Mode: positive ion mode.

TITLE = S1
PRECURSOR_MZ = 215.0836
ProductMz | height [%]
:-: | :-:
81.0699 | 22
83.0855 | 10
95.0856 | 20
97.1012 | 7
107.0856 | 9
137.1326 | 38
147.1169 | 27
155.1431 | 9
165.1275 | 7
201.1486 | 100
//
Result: Composition C11H16ClO2+; not identified further. A better scan would help confirm this. Much of the strong signal is not assigned to this ion. RT = 18.5 min

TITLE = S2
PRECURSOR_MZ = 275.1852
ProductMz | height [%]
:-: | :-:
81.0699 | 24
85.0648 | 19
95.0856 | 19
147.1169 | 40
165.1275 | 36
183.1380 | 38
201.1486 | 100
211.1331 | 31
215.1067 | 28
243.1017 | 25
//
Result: Likely formula C14H26O5 ([M+H]+, ion C14H27O5+). (p = 0.80). RT = 18.5 min

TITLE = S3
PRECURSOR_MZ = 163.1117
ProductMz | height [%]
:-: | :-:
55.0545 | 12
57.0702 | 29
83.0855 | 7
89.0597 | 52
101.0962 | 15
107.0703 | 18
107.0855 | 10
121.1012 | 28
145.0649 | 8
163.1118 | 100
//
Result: Composition C11H15O+; not identified further. (p = 0.97). RT = 18.5 min

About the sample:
Source given for the study: environmental samples
Material: algae extract 45% in marine DOM
Extract: PPL solid-phase extraction
Method: laboratory 24
Dataset: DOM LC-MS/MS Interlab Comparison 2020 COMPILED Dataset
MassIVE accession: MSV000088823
